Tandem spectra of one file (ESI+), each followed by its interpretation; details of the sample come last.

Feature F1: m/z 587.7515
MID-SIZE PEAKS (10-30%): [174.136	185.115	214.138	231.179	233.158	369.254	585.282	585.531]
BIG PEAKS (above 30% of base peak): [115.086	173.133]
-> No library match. Formula: undetermined. By mass alone: 173.133 C13H17+, 115.086 C5H11N2O+. Observed at 533 s.

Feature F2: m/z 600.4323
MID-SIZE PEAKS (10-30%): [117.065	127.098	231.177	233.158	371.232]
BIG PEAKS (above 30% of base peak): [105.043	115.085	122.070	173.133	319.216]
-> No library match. Formula: undetermined. By mass alone: 173.133 C13H17+, 117.065 C4H9N2O2+. Observed at 429 s.

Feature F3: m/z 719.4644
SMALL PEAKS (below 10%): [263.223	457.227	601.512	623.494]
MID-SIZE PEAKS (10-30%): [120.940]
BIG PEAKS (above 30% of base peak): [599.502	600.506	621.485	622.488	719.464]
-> A weak lead: PA 36:4, C39H69O8P, [M+Na]+. Observed at 547 s.
Annotated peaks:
  719.464 = C39H69NaO8P+ precursor
  621.485 = C39H66NaO4+
  599.502 = C37H68NaO4+
  263.223 = C14H31O4+

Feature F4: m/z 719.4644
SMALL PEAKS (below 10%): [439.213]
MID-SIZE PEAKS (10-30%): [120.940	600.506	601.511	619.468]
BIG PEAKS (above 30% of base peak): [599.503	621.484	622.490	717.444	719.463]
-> Ion formula probably C39H69NaO8P+. Observed at 532 s.
Annotated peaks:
  719.463 = C39H69NaO8P+ precursor
  621.484 = C39H66NaO4+
  599.503 = C37H68NaO4+

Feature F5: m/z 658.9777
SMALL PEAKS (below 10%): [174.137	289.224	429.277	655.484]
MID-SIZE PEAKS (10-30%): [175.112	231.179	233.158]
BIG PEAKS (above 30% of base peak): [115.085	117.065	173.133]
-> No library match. Formula: undetermined. By mass alone: 173.133 C13H17+, 117.065 C4H9N2O2+. Observed at 443 s.

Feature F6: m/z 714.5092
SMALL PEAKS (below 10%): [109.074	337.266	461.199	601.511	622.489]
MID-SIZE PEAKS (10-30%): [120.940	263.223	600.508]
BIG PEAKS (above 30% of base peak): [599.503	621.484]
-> Ion formula probably C39H73NO8P+. A better scan would help confirm this. Observed at 541 s.
Annotated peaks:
  621.484 = C34H70O7P+
  263.223 = C14H31O4+

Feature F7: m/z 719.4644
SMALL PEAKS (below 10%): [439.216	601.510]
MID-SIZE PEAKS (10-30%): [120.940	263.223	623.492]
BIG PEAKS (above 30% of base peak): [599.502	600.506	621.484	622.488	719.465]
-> A weak lead: PA 36:4, C39H69O8P, [M+Na]+. Observed at 548 s.
Annotated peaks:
  719.465 = C39H69NaO8P+ precursor
  621.484 = C39H66NaO4+
  599.502 = C37H68NaO4+
  263.223 = C14H31O4+

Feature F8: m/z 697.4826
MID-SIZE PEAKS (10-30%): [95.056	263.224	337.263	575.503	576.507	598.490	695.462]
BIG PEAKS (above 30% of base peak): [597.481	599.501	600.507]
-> C39H70O8P+; most likely C39H69O8P as [M+H]+. No structure assigned. Observed at 548 s.

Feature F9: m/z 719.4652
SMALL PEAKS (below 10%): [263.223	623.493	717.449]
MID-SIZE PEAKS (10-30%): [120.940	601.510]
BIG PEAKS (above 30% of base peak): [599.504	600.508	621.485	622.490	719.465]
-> A weak lead: PA 36:4, C39H69O8P, [M+Na]+. Observed at 545 s.
Annotated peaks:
  719.465 = C39H69NaO8P+ precursor
  621.485 = C39H66NaO4+
  599.504 = C37H68NaO4+
  263.223 = C14H31O4+

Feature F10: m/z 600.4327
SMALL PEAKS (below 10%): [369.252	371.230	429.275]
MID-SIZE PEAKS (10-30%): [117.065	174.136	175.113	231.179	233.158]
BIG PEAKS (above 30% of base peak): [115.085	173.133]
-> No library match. Formula: undetermined. By mass alone: 173.133 C13H17+, 117.065 C4H9N2O2+. Observed at 423 s.

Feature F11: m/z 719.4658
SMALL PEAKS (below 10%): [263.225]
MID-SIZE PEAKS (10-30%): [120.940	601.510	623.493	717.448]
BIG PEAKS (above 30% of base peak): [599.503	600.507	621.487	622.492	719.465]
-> Ion formula probably C39H69NaO8P+. Observed at 534 s.
Annotated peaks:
  719.465 = C39H69NaO8P+ precursor
  621.487 = C39H66NaO4+
  599.503 = C37H68NaO4+

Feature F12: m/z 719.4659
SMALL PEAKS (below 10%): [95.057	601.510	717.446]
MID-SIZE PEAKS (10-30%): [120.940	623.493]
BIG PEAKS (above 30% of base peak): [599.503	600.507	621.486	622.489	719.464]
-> A weak lead: PA 36:4, C39H69O8P, [M+Na]+. Observed at 543 s.
Annotated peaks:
  719.464 = C39H69NaO8P+ precursor
  621.486 = C39H66NaO4+
  599.503 = C37H68NaO4+

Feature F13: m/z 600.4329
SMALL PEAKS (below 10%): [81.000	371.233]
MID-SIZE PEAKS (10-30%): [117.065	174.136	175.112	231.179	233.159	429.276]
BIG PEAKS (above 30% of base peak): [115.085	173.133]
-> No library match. Formula: undetermined. By mass alone: 173.133 C13H17+, 117.065 C4H9N2O2+. Observed at 426 s.

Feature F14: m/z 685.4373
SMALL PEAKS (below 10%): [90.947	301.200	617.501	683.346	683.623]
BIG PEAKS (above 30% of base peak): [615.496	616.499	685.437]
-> Ion formula probably C42H63NaO4P+. Another ion of the same compound would help confirm this. Much of the strong signal is not assigned to this ion. Observed at 523 s.

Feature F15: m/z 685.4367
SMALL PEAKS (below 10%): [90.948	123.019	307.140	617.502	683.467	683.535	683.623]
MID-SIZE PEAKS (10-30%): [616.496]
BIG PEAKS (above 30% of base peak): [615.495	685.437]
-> Ion formula probably C42H63NaO4P+. Another ion of the same compound would help confirm this. Observed at 525 s.

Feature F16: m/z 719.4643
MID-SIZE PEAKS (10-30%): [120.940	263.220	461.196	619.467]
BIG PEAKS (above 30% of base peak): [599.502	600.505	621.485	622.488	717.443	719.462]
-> Ion formula probably C39H69NaO8P+. Observed at 530 s.

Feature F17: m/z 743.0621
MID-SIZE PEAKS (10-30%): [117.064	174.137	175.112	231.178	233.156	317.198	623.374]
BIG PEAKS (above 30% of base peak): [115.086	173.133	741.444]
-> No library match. Formula: undetermined. By mass alone: 173.133 C13H17+, 115.086 C5H11N2O+. Observed at 479 s.

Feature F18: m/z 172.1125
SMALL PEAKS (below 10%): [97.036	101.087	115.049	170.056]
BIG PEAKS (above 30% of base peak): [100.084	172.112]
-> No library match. Formula: undetermined. Observed at 513 s.

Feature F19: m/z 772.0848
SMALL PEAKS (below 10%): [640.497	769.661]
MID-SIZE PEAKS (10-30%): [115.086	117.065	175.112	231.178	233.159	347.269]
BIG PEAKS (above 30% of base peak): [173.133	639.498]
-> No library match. Formula: undetermined. By mass alone: 173.133 C13H17+, 117.065 C4H9N2O2+, 115.086 C5H11N2O+. Observed at 490 s.

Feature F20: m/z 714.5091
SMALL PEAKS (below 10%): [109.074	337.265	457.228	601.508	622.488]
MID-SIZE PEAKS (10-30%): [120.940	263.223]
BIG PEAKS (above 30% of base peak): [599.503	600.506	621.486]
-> Ion formula probably C39H73NO8P+. A better scan would help confirm this. Observed at 546 s.
Annotated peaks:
  621.486 = C34H70O7P+
  263.223 = C14H31O4+

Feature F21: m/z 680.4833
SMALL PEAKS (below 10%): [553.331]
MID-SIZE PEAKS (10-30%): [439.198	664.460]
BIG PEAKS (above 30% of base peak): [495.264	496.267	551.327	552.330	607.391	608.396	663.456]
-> Likely Tris(2,4-di-tert-butylphenyl)phosphate, CC(C)(C)c1ccc(OP(=O)(Oc2ccc(C(C)(C)C)cc2C(C)(C)C)Oc2ccc(C(C)(C)C)cc2C(C)(C)C)c(C(C)(C)C)c1 (C42H63O4P, [M+NH4]+). Class: Organic phosphoric acids and derivatives. Observed at 512 s.
Possible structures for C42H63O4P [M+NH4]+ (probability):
  Tris(2,4-di-tert-butylphenyl)phosphate, CC(C)(C)c1ccc(OP(=O)(Oc2ccc(C(C)(C)C)cc2C(C)(C)C)Oc2ccc(C(C)(C)C)cc2C(C)(C)C)c(C(C)(C)C)c1: 80%
  other: 20%
Annotated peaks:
  664.460 = C42H65O4P+•
  663.456 = C42H64O4P+
  607.391 = C38H56O4P+
  551.327 = C34H48O4P+
  495.264 = C30H40O4P+

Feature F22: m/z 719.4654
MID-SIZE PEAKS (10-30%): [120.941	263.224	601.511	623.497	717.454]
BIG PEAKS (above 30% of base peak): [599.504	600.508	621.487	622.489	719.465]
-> A weak lead: PA 36:4, C39H69O8P, [M+Na]+. Observed at 535 s.
Annotated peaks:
  719.465 = C39H69NaO8P+ precursor
  621.487 = C39H66NaO4+
  599.504 = C37H68NaO4+

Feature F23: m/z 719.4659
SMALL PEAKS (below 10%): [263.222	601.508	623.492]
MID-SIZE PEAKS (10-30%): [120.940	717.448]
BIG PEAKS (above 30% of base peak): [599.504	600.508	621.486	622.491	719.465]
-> A weak lead: PA 36:4, C39H69O8P, [M+Na]+. Observed at 542 s.
Annotated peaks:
  719.465 = C39H69NaO8P+ precursor
  622.491 = C39H67NaO4+•
  621.486 = C39H66NaO4+
  599.504 = C37H68NaO4+
  263.222 = C14H31O4+

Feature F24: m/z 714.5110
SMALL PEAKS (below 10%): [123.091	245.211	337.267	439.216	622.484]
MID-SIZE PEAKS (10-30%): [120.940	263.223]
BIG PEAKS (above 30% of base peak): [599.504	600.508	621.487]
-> Ion formula probably C39H73NO8P+. A better scan would help confirm this. Observed at 544 s.
Annotated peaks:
  621.487 = C34H70O7P+
  263.223 = C14H31O4+
  245.211 = C14H29O3+

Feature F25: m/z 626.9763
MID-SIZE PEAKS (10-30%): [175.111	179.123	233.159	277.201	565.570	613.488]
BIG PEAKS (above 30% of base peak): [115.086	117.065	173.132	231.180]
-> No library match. Formula: undetermined. By mass alone: 173.132 C13H17+, 115.086 C5H11N2O+. Observed at 438 s.

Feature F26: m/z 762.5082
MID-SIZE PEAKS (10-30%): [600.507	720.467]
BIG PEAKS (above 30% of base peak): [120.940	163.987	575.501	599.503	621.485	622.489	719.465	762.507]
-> Probably PE 36:4, C41H74NO8P, as [M+Na]+. Another ion of the same compound would help confirm this. Observed at 554 s.
Annotated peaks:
  762.507 = C41H74NNaO8P+ precursor
  719.465 = C39H69NaO8P+
  621.485 = C39H66NaO4+

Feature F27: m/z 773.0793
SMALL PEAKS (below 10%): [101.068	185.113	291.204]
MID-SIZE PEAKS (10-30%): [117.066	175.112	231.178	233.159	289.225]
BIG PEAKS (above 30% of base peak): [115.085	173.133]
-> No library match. Formula: undetermined. By mass alone: 173.133 C13H17+, 117.066 C4H9N2O2+. Observed at 481 s.

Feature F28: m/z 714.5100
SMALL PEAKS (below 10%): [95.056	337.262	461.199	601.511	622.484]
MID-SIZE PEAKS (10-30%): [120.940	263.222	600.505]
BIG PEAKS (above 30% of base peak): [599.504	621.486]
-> Ion formula probably C39H73NO8P+. A better scan would help confirm this. Observed at 542 s.
Annotated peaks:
  622.484 = C33H69NO7P+
  621.486 = C34H70O7P+
  263.222 = C14H31O4+

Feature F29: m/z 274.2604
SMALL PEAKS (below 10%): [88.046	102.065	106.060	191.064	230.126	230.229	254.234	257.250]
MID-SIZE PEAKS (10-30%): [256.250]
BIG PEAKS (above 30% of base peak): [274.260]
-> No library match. Formula: undetermined. Neutral losses: H2O to 256.250. By mass alone: 102.065 C3H8N3O+. Observed at 518 s.

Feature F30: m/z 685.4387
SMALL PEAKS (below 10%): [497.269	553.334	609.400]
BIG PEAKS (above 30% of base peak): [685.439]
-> Ion formula probably C42H63NaO4P+. Another ion of the same compound would help confirm this. Observed at 511 s.

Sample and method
Organism or sample type: Collybia cirrhata
MS platform: impact HD
Study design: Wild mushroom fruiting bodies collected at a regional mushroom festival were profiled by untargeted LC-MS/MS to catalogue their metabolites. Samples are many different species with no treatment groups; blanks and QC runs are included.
Extract: methanol
Material: mushroom fruiting body tissue
Setting: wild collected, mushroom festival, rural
Project: Mount Pisgah Mushrooms 2019 Samples
Tags: Mushrooms, Mount Pisgah
